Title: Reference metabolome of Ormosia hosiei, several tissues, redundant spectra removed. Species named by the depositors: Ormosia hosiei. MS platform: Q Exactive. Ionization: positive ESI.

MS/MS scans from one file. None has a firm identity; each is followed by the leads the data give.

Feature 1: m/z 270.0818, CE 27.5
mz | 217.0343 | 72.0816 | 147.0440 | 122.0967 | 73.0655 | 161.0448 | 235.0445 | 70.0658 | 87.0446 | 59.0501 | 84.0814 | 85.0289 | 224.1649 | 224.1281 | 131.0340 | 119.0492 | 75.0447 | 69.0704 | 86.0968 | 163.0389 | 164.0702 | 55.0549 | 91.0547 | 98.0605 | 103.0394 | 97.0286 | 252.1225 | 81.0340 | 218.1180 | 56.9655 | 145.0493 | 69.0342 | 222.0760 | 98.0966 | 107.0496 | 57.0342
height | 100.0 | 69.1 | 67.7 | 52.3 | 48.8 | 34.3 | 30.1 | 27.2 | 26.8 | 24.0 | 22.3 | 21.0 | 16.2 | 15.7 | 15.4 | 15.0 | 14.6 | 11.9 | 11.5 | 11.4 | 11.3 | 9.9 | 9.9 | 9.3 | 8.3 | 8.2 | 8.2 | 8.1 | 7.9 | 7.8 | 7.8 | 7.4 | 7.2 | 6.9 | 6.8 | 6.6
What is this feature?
Mass differences fit H2O + NH3 to 235.0445. Small ions: 161.0448 C6H9O5+, 131.0340 C5H7O4+, 107.0496 C7H7O+, 103.0394 C4H7O3+, 98.0605 C5H8NO+, 91.0547 C7H7+, 87.0446 C4H7O2+, 86.0968 C5H12N+, 85.0289 C4H5O2+, 84.0814 C5H10N+, 81.0340 C5H5O+, 75.0447 C3H7O2+, 73.0655 C4H9O+, 70.0658 C4H8N+, 69.0704 C5H9+, 55.0549 C4H7+. No confident formula. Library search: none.

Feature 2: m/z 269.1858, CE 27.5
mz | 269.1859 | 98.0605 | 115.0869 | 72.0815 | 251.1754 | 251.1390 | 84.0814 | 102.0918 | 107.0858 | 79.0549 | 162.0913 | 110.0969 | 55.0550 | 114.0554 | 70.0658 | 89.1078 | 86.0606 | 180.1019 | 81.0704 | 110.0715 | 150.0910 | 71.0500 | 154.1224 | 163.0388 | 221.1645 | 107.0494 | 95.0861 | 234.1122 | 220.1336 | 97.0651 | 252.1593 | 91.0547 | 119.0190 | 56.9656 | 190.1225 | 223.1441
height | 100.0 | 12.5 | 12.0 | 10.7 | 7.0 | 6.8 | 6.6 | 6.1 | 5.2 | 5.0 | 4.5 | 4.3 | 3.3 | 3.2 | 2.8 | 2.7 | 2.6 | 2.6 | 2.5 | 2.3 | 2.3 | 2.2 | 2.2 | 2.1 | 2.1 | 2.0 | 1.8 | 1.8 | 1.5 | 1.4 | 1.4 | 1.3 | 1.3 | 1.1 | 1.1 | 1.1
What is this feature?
Ion formula probably C14H25N2O3+.
Annotated peaks: 55.0550: C4H7+; 70.0658: C4H8N+; 71.0500: C4H7O+; 72.0815: C4H10N+; 79.0549: C6H7+; 81.0704: C6H9+; 84.0814: C5H10N+; 86.0606: C4H8NO+; 89.1078: C4H13N2+; 91.0547: C7H7+; 95.0861: C7H11+; 97.0651: C6H9O+; 98.0605: C5H8NO+; 102.0918: C5H12NO+; 107.0494: C7H7O+; 107.0858: C8H11+; 110.0969: C7H12N+; 114.0554: C5H8NO2+; 115.0869: C5H11N2O+; 150.0910: C9H12NO+; 154.1224: C9H16NO+; 180.1019: C10H14NO2+ loss of C4H11NO; 190.1225: C12H16NO+ loss of C2H9NO2; 220.1336: C13H18NO2+ loss of CH7NO; 221.1645: C13H21N2O+ loss of CH4O2; 223.1441: C12H19N2O2+ loss of C2H6O; 251.1754: C14H23N2O2+ loss of H2O; 252.1593: C14H22NO3+ loss of NH3; 269.1859: precursor

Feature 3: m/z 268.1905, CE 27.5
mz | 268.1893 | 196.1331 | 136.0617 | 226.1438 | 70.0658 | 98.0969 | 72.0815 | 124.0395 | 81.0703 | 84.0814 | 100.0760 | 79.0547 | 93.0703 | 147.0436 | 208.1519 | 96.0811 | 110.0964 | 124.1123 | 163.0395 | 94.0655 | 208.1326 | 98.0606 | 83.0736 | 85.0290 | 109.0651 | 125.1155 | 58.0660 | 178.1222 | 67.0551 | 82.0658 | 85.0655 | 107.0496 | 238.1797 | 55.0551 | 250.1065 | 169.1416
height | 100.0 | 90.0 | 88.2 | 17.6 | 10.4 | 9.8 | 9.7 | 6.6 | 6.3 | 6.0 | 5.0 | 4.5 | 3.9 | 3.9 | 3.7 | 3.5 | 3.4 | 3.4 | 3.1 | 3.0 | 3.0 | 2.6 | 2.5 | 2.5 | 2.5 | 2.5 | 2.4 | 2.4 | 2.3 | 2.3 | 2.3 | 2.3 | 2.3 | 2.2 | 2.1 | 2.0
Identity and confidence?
Ion formula probably C15H26NO3+. The call may need more than this one scan.
Annotated peaks: 70.0658: C4H8N+; 72.0815: C4H10N+; 79.0547: C6H7+; 81.0703: C6H9+; 84.0814: C5H10N+; 93.0703: C7H9+; 98.0969: C6H12N+; 100.0760: C5H10NO+; 124.0395: C6H6NO2+; 147.0436: C9H7O2+; 196.1331: C11H18NO2+ loss of C4H8O; 226.1438: C12H20NO3+ loss of C3H6; 268.1893: precursor

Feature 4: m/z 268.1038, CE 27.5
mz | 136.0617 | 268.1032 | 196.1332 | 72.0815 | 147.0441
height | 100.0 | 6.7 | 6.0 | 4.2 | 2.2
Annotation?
[M+H]+ of C10H13N5O4, probably Adenosine, Nc1ncnc2c1ncn2C1OC(CO)C(O)C1O.
Annotated peaks: 72.0815: C4H10N+; 136.0617: C5H6N5+ protonated adenine; 268.1032: precursor
Chance of each structure for C10H13N5O4 [M+H]+: Adenosine, Nc1ncnc2c1ncn2C1OC(CO)C(O)C1O: 80%; not listed: 20%

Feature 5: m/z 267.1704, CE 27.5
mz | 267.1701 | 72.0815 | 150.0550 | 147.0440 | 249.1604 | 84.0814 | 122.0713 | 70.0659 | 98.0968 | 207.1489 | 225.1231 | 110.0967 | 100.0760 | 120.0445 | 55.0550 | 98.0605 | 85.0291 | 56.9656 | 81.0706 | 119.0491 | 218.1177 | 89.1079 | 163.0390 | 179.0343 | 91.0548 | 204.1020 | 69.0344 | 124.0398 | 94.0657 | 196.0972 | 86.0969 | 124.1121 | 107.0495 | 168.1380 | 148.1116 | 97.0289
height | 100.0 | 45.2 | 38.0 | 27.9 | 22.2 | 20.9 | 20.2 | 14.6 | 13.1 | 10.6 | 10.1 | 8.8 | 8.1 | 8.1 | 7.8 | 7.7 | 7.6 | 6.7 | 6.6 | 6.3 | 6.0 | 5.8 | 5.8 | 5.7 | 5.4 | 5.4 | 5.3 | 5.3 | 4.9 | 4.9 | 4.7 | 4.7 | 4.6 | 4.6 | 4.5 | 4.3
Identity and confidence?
Ion formula probably C14H23N2O3+.
Annotated peaks: 55.0550: C4H7+; 69.0344: C4H5O+; 70.0659: C4H8N+; 72.0815: C4H10N+; 81.0706: C6H9+; 84.0814: C5H10N+; 85.0291: C4H5O2+; 86.0969: C5H12N+; 89.1079: C4H13N2+; 91.0548: C7H7+; 94.0657: C6H8N+; 97.0289: C5H5O2+; 98.0605: C5H8NO+; 98.0968: C6H12N+; 100.0760: C5H10NO+; 107.0495: C7H7O+; 110.0967: C7H12N+; 119.0491: C8H7O+; 120.0445: C7H6NO+; 124.0398: C6H6NO2+; 124.1121: C8H14N+; 148.1116: C10H14N+; 150.0550: C8H8NO2+; 168.1380: C10H18NO+ loss of C4H5NO2; 196.0972: C10H14NO3+ loss of C4H9N; 204.1020: C12H14NO2+ loss of C2H9NO; 207.1489: C12H19N2O+ loss of C2H4O2; 218.1177: C13H16NO2+ loss of CH7NO; 225.1231: C11H17N2O3+ loss of C3H6; 249.1604: C14H21N2O2+ loss of H2O; 267.1701: precursor

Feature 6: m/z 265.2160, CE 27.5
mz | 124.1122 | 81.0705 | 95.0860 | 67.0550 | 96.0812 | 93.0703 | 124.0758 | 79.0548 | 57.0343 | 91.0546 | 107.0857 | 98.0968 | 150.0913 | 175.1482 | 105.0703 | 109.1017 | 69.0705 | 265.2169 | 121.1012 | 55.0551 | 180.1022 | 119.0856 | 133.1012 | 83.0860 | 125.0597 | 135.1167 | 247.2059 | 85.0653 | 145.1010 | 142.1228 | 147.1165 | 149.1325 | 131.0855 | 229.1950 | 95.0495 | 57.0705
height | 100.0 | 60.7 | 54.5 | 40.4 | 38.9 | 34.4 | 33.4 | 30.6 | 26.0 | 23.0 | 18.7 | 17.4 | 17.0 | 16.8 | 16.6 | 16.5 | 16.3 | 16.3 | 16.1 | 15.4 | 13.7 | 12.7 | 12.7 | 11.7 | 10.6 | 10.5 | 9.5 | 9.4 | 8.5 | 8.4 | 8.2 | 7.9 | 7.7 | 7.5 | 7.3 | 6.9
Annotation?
The ion is C17H29O2+. Likely class: Fatty Acyls.
Annotated peaks: 55.0551: C4H7+; 57.0343: C3H5O+; 57.0705: C4H9+; 67.0550: C5H7+; 69.0705: C5H9+; 79.0548: C6H7+; 81.0705: C6H9+; 83.0860: C6H11+; 85.0653: C5H9O+; 91.0546: C7H7+; 93.0703: C7H9+; 95.0495: C6H7O+; 95.0860: C7H11+; 105.0703: C8H9+; 107.0857: C8H11+; 109.1017: C8H13+; 119.0856: C9H11+; 121.1012: C9H13+; 125.0597: C7H9O2+; 131.0855: C10H11+; 133.1012: C10H13+; 135.1167: C10H15+; 145.1010: C11H13+; 147.1165: C11H15+; 149.1325: C11H17+; 175.1482: C13H19+ loss of C4H10O2; 229.1950: C17H25+ loss of 2 H2O; 247.2059: C17H27O+ loss of H2O; 265.2169: precursor

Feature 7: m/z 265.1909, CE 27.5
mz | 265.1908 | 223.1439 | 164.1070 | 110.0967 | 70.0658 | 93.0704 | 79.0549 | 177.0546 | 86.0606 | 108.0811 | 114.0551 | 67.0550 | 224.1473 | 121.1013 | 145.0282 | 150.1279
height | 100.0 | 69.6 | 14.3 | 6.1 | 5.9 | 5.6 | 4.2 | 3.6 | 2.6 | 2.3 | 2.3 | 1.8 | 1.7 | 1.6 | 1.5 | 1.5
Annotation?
Mass differences fit C3H6 to 223.1439. Tentative formulas, best first: C15H25N2O2+ 0.56. Under C15H25N2O2+: peaks explained: 223.1439 C12H19N2O2+, 164.1070 C10H14NO+, 110.0967 C7H12N+, 93.0704 C7H9+, 79.0549 C6H7+, 70.0658 C4H8N+. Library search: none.

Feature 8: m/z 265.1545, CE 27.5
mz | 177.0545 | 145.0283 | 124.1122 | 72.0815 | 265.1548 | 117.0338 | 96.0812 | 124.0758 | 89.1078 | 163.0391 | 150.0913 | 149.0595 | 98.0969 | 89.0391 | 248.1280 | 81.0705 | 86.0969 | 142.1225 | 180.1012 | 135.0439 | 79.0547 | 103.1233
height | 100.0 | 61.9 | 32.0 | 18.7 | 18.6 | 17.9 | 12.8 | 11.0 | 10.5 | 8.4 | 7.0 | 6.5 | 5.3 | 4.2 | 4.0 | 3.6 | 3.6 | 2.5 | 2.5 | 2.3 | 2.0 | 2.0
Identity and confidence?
[M+H]+ of C14H20N2O3, probably Feruloylputrescine, COc1cc(C=CC(=O)NCCCCN)ccc1O. Likely class: Cinnamic acids and derivatives.
Annotated peaks: 72.0815: C4H10N+ (*CCCCN); 89.0391: C7H5+; 89.1078: C4H13N2+ (*NCCCCN); 96.0812: C6H10N+; 98.0969: C6H12N+; 117.0338: C8H5O+; 124.0758: C7H10NO+; 124.1122: C8H14N+; 145.0283: C9H5O2+; 149.0595: C9H9O2+ (*C=Cc1ccc(O)c(OC)c1); 150.0913: C9H12NO+; 163.0391: C9H7O3+ caffeoyl acylium; 177.0545: C10H9O3+ feruloyl acylium; 248.1280: C14H18NO3+ loss of NH3; 265.1548: precursor
Chance of each structure for C14H20N2O3 [M+H]+: Feruloylputrescine, COc1cc(C=CC(=O)NCCCCN)ccc1O: 83%; COc1ccc(C=CC(=O)NCCCCN)cc1O: 4%; not listed: 13%

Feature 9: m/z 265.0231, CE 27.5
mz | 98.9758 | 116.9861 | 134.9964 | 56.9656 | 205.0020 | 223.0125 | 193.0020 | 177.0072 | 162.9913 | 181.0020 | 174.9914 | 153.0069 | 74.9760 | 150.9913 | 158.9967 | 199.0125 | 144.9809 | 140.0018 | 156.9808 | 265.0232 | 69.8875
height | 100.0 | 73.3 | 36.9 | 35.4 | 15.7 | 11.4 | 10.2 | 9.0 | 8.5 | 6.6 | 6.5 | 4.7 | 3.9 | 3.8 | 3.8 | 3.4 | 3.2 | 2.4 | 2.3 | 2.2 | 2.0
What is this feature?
Likely calcium adduct ion: CaC7H13O8+.

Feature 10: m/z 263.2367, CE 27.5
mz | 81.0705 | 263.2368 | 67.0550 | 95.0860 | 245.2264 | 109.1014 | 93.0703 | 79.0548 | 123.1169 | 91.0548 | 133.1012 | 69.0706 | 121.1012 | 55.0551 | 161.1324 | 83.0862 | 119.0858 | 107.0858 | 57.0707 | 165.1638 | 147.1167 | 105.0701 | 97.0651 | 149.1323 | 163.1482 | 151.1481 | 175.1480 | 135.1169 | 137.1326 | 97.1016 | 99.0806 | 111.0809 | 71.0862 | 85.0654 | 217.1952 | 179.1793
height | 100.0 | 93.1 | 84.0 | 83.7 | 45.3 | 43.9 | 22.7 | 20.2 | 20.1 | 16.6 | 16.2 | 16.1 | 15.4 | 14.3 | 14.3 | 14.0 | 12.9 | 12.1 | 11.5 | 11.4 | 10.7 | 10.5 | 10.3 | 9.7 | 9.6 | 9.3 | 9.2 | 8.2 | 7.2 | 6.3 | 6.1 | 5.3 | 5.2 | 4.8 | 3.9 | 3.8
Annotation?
The ion is C18H31O+. Likely class: Fatty Acyls.
Annotated peaks: 55.0551: C4H7+; 57.0707: C4H9+; 67.0550: C5H7+; 69.0706: C5H9+; 71.0862: C5H11+; 79.0548: C6H7+; 81.0705: C6H9+; 83.0862: C6H11+; 85.0654: C5H9O+; 91.0548: C7H7+; 93.0703: C7H9+; 95.0860: C7H11+; 97.0651: C6H9O+; 97.1016: C7H13+; 99.0806: C6H11O+; 105.0701: C8H9+; 107.0858: C8H11+; 109.1014: C8H13+; 111.0809: C7H11O+; 119.0858: C9H11+; 121.1012: C9H13+; 123.1169: C9H15+; 133.1012: C10H13+; 135.1169: C10H15+; 137.1326: C10H17+; 147.1167: C11H15+; 149.1323: C11H17+; 151.1481: C11H19+; 161.1324: C12H17+; 163.1482: C12H19+; 165.1638: C12H21+ loss of C6H10O; 175.1480: C13H19+ loss of C5H12O; 245.2264: C18H29+ loss of H2O; 263.2368: precursor

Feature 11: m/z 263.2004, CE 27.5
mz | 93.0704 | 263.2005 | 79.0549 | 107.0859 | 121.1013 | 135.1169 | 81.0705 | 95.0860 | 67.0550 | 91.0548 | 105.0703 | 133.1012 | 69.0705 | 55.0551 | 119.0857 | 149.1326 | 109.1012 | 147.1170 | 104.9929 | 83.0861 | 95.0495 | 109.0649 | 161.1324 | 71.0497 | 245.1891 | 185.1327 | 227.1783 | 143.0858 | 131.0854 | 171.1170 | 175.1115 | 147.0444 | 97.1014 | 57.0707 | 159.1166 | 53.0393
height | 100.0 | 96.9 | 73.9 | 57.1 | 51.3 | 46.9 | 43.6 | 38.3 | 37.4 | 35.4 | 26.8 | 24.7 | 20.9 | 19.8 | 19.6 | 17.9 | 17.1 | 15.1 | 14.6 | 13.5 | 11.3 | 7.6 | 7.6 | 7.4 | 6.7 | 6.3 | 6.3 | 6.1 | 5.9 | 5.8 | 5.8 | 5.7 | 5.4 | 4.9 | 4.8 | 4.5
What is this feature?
A weak lead: FA 17:3;O, C17H28O3, [M+H-H2O]+.
Annotated peaks: 53.0393: C4H5+; 55.0551: C4H7+; 57.0707: C4H9+; 67.0550: C5H7+; 69.0705: C5H9+; 71.0497: C4H7O+; 79.0549: C6H7+; 81.0705: C6H9+; 83.0861: C6H11+; 91.0548: C7H7+; 93.0704: C7H9+; 95.0495: C6H7O+; 95.0860: C7H11+; 97.1014: C7H13+; 105.0703: C8H9+; 107.0859: C8H11+; 109.0649: C7H9O+; 109.1012: C8H13+; 119.0857: C9H11+; 121.1013: C9H13+; 131.0854: C10H11+; 133.1012: C10H13+; 135.1169: C10H15+; 143.0858: C11H11+; 147.1170: C11H15+; 149.1326: C11H17+; 159.1166: C12H15+; 161.1324: C12H17+; 175.1115: C12H15O+ loss of C5H12O; 185.1327: C14H17+ loss of C3H10O2; 263.2005: precursor

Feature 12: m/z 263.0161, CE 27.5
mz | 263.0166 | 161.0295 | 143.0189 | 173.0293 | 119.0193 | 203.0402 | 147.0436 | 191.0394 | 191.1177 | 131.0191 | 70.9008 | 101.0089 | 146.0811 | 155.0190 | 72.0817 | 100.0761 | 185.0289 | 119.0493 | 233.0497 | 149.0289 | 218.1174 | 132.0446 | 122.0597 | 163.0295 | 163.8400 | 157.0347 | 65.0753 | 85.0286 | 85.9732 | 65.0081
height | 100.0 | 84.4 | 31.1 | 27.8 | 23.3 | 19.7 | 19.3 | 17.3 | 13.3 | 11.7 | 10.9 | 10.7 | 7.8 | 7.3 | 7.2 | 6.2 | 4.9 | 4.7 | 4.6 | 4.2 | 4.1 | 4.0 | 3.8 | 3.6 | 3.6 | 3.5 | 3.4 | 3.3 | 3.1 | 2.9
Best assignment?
No confident formula. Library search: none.

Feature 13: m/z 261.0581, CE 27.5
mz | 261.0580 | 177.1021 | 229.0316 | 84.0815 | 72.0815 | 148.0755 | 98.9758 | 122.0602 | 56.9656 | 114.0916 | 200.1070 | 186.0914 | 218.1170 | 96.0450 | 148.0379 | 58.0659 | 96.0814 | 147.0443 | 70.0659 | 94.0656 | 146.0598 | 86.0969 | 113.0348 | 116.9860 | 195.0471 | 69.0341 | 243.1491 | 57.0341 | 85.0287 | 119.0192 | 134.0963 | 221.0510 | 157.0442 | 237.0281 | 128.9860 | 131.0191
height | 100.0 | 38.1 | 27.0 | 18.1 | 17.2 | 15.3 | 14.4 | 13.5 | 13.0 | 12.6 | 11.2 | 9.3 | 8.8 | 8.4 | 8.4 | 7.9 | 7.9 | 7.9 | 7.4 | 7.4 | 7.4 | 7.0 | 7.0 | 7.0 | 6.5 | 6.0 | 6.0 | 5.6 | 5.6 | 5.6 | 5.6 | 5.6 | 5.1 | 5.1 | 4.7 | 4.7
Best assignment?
Mass differences fit CH4O to 229.0316. Small ions: 113.0348 C4H5N2O2+, 96.0450 C5H6NO+, 85.0287 C4H5O2+, 69.0341 C4H5O+, 57.0341 C3H5O+. No confident formula. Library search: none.

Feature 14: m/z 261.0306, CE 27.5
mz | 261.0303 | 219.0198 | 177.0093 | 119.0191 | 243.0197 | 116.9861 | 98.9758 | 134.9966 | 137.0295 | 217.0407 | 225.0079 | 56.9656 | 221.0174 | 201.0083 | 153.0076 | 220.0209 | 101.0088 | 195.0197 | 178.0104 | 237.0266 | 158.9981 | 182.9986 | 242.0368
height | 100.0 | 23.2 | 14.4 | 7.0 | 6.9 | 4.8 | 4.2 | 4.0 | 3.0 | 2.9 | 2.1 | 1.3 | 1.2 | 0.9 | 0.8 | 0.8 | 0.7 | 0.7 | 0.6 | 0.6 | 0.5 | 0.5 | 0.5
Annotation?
Mass differences fit H2O to 243.0197, C2H2O to 219.0198, CO2 to 217.0407. No confident formula. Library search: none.

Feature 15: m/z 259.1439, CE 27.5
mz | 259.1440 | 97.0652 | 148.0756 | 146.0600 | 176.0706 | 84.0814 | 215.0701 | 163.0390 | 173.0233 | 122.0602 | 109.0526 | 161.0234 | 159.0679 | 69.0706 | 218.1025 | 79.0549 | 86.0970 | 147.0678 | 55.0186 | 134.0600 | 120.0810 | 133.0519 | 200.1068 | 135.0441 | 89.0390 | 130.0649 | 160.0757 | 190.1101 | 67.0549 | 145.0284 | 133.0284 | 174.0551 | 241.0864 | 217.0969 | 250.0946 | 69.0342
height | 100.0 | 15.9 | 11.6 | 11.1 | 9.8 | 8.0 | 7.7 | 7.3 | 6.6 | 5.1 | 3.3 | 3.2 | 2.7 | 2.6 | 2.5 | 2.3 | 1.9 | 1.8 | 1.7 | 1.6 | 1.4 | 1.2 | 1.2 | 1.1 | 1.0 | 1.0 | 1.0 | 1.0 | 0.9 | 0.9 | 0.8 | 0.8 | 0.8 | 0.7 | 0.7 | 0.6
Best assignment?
Ion formula probably C15H19N2O2+.
Annotated peaks: 55.0186: C3H3O+; 67.0549: C5H7+; 69.0706: C5H9+; 79.0549: C6H7+; 84.0814: C5H10N+; 86.0970: C5H12N+; 89.0390: C7H5+; 97.0652: C6H9O+; 109.0526: C6H7NO+•; 120.0810: C8H10N+; 122.0602: C7H8NO+; 130.0649: C9H8N+; 133.0284: C8H5O2+; 134.0600: C8H8NO+; 135.0441: C8H7O2+; 145.0284: C9H5O2+; 146.0600: C9H8NO+; 147.0678: C9H9NO+•; 148.0756: C9H10NO+; 159.0679: C10H9NO+•; 160.0757: C10H10NO+ loss of C5H9NO; 174.0551: C10H8NO2+ loss of C5H11N; 176.0706: C10H10NO2+ loss of C5H9N; 200.1068: C13H14NO+ loss of C2H5NO; 217.0969: C12H13N2O2+ loss of C3H6; 259.1440: precursor

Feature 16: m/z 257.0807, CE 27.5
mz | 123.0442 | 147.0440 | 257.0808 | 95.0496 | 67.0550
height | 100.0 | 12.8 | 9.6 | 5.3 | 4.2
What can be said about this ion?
[M+H]+ of C15H12O4, probably Dihydrodaidzein, O=C1c2ccc(O)cc2OCC1c1ccc(O)cc1. Likely class: Isoflavonoids.
Annotated peaks: 67.0550: C5H7+; 95.0496: C6H7O+ (*c1ccc(O)cc1); 123.0442: C7H7O2+; 147.0440: C9H7O2+; 257.0808: precursor
Chance of each structure for C15H12O4 [M+H]+: Dihydrodaidzein, O=C1c2ccc(O)cc2OCC1c1ccc(O)cc1: 83%; 4,6-dihydroxy-2-(4-hydroxyphenyl)-2,3-dihydroinden-1-one, O=C1c2cc(O)cc(O)c2CC1c1ccc(O)cc1: 3%; not listed: 14%
